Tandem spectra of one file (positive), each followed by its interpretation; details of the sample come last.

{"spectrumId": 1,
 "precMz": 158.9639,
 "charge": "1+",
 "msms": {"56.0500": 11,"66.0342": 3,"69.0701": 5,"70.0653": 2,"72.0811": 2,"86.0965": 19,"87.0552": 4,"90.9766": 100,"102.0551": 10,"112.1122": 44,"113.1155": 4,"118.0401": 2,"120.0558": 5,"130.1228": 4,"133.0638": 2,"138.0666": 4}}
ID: Likely inorganic or metal-containing ion. A better scan would help confirm this. Eluted at 8.2 min.

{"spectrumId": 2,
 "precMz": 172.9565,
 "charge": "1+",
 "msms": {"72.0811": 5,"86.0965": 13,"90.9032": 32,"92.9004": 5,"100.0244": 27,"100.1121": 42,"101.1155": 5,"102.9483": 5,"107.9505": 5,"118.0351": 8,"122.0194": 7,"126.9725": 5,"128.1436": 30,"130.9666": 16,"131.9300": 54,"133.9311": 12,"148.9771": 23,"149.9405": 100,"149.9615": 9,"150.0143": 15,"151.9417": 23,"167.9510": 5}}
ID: Likely inorganic or metal-containing ion. Eluted at 8.4 min.

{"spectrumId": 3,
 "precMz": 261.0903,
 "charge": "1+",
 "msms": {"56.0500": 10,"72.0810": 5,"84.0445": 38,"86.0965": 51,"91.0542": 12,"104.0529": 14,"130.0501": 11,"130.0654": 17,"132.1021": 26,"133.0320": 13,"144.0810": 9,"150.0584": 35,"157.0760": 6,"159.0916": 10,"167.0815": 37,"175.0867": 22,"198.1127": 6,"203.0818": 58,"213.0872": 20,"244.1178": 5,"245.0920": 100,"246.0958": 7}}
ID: The ion is C10H17N2O4S+. Likely class: Carboxylic acids and derivatives. May be an in-source fragment. Eluted at 1.2 min.
Peak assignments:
  56.0500 C3H6N+
  72.0810 C4H10N+
  84.0445 C4H6NO+
  86.0965 C5H12N+
  91.0542 C7H7+
  104.0529 C4H10NS+
  130.0501 C5H8NO3+
  130.0654 C9H8N+
  132.1021 C6H14NO2+
  133.0320 C5H9O2S+
  150.0584 C5H12NO2S+
  157.0760 C10H9N2+
  159.0916 C10H11N2+
  167.0815 C8H11N2O2+ (loss of C2H6O2S)
  175.0867 C10H11N2O+ (loss of H6O3S)
  198.1127 C10H16NO3+ (loss of HNOS)
  213.0872 C9H13N2O4+ (loss of CH4S)

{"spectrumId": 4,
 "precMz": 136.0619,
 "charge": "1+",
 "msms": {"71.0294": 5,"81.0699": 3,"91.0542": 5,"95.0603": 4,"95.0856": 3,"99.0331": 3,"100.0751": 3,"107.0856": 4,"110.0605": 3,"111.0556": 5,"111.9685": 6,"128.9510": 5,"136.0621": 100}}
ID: Tentative composition C5H6N5+. A better scan would help confirm this. Eluted at 5.3 min.

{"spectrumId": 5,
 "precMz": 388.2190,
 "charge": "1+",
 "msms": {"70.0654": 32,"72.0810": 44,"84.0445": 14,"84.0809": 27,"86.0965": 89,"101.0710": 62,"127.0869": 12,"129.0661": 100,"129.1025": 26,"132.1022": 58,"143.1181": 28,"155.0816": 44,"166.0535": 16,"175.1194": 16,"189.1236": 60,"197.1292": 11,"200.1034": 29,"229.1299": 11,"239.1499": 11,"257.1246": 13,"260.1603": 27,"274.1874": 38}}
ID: Ion C16H30N5O6+, likely [M+H]+ of C16H29N5O6; structure open. Likely class: Polypeptides. Eluted at 1.4 min.
Peak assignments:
  70.0654 C4H8N+
  72.0810 C4H10N+
  84.0445 C4H6NO+
  84.0809 C5H10N+
  86.0965 C5H12N+
  101.0710 C4H9N2O+
  127.0869 C6H11N2O+
  129.0661 C5H9N2O2+
  129.1025 C6H13N2O+
  132.1022 C6H14NO2+
  143.1181 C7H15N2O+
  155.0816 C7H11N2O2+
  166.0535 C11H6N2+•
  175.1194 C6H15N4O2+
  189.1236 C8H17N2O3+
  197.1292 C10H17N2O2+
  200.1034 C8H14N3O3+
  229.1299 C9H17N4O3+
  257.1246 C10H17N4O4+
  260.1603 C11H22N3O4+
  274.1874 C11H24N5O3+

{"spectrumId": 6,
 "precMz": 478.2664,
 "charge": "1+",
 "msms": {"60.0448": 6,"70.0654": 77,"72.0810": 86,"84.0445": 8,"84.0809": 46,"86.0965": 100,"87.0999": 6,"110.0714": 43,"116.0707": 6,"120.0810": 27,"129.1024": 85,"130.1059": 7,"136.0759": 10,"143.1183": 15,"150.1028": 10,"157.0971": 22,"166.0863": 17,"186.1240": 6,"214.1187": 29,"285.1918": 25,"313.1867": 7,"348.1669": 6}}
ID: Small ions: 150.1028 C8H12N3+, 143.1183 C7H15N2O+, 136.0759 C8H10NO+, 129.1024 C6H13N2O+, 120.0810 C8H10N+, 116.0707 C5H10NO2+, 110.0714 C5H8N3+, 86.0965 C5H12N+, 84.0809 C5H10N+, 84.0445 C4H6NO+, 72.0810 C4H10N+, 70.0654 C4H8N+, 60.0448 C2H6NO+. Often a marker: 120.0810 (phenylalanine immonium), 110.0714 (histidine immonium), 86.0965 (leucine or isoleucine immonium); isomers are possible. Candidate ion formulas, none certain: C23H36N5O6+, score 0.12. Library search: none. Eluted at 2.6 min.

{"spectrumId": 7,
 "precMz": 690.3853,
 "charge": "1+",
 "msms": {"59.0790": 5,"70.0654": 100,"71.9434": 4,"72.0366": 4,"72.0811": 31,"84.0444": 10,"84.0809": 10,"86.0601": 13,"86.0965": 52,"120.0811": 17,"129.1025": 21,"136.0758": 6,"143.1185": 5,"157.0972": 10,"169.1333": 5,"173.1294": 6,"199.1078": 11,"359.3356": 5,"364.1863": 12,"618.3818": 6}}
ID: Small ions: 157.0972 C7H13N2O2+, 136.0758 C8H10NO+, 129.1025 C6H13N2O+, 120.0811 C8H10N+, 86.0965 C5H12N+, 86.0601 C4H8NO+, 84.0809 C5H10N+, 84.0444 C4H6NO+, 72.0811 C4H10N+, 70.0654 C4H8N+. Often a marker: 120.0811 (phenylalanine immonium), 86.0965 (leucine or isoleucine immonium), 70.0654 (proline immonium); isomers are possible. No formula scored well. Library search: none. Eluted at 3.0 min.

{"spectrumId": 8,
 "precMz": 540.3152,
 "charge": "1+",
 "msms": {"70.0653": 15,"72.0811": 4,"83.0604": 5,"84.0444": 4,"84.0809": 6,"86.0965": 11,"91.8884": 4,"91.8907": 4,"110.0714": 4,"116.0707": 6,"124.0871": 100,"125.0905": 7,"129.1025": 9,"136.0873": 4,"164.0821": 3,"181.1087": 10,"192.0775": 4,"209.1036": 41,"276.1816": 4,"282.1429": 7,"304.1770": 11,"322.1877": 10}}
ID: Small ions: 129.1025 C6H13N2O+, 124.0871 C6H10N3+, 116.0707 C5H10NO2+, 86.0965 C5H12N+, 84.0809 C5H10N+, 70.0653 C4H8N+. Often a marker: 70.0653 (proline immonium); isomers are possible. No formula scored well. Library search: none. Eluted at 0.9 min.

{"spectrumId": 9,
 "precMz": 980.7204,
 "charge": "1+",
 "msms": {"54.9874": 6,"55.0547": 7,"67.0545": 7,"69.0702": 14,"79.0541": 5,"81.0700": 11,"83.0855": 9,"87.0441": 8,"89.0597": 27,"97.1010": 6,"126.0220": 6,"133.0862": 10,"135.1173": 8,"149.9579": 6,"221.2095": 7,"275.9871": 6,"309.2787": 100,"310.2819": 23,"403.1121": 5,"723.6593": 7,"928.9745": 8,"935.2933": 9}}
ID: Small ions: 135.1173 C10H15+, 133.0862 C6H13O3+, 97.1010 C7H13+, 89.0597 C4H9O2+, 87.0441 C4H7O2+, 83.0855 C6H11+, 81.0700 C6H9+, 79.0541 C6H7+, 69.0702 C5H9+, 67.0545 C5H7+, 55.0547 C4H7+. Often a marker: 89.0597 (polyethylene glycol unit); isomers are possible. No formula scored well. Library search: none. Eluted at 8.2 min.

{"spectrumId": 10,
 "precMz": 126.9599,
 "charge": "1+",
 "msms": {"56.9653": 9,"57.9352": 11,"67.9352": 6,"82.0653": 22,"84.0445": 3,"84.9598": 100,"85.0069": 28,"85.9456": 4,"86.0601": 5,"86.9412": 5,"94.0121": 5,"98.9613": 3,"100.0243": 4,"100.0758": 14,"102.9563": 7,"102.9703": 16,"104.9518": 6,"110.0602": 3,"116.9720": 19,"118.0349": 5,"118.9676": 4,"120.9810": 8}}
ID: Likely inorganic or metal-containing ion. Eluted at 8.4 min.

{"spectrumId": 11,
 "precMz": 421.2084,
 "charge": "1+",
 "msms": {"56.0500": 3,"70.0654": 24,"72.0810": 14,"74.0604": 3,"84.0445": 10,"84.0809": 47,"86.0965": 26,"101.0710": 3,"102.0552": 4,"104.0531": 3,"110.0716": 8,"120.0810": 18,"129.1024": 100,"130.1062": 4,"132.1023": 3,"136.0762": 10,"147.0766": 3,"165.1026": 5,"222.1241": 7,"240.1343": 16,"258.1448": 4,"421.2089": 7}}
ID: Tentative composition C20H29N4O6+. Eluted at 0.8 min.
Ranked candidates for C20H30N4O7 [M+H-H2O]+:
  Glu-Lys-Tyr, NCCCCC(NC(=O)C(N)CCC(=O)O)C(=O)NC(Cc1ccc(O)cc1)C(=O)O 0.29
  other 0.71
Peak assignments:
  70.0654 C4H8N+
  72.0810 C4H10N+
  84.0445 C4H6NO+
  84.0809 C5H10N+
  86.0965 C5H12N+
  110.0716 C5H8N3+
  120.0810 C8H10N+
  129.1024 C6H13N2O+
  136.0762 C8H10NO+
  165.1026 C9H13N2O+
  222.1241 C11H16N3O2+
  240.1343 C11H18N3O3+
  421.2089 C20H29N4O6+ (precursor)

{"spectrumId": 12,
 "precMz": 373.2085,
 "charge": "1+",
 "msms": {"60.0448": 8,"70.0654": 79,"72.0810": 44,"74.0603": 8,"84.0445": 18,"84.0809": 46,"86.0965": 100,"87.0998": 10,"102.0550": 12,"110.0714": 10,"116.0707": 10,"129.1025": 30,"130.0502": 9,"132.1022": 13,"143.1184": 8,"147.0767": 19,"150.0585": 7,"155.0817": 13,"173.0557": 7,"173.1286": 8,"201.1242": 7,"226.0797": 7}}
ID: Small ions: 173.1286 C8H17N2O2+, 173.0557 C6H9N2O4+, 155.0817 C7H11N2O2+, 147.0767 C5H11N2O3+, 143.1184 C7H15N2O+, 132.1022 C6H14NO2+, 130.0502 C5H8NO3+, 129.1025 C6H13N2O+, 116.0707 C5H10NO2+, 110.0714 C5H8N3+, 102.0550 C4H8NO2+, 86.0965 C5H12N+, 84.0809 C5H10N+, 84.0445 C4H6NO+, 74.0603 C3H8NO+, 72.0810 C4H10N+, 70.0654 C4H8N+, 60.0448 C2H6NO+. Often a marker: 86.0965 (leucine or isoleucine immonium), 84.0809 (lysine or pipecolate immonium), 84.0445 (glutamate or glutamine fragment); isomers are possible. Candidate ion formulas, none certain: C16H29N4O6+, score 0.47. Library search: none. Eluted at 1.0 min.

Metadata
Species: Bifidobacterium breve
Instrument: Q Exactive
Preparation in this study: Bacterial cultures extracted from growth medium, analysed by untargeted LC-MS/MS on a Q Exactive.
Sample metadata: treatment: no bile acids (control); strain: G001025175 | Bifidobacterium breve EX336960VC19; material: bacterial culture; time: 72 h
Project: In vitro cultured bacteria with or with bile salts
Tags: Bile acids, Mono-culture
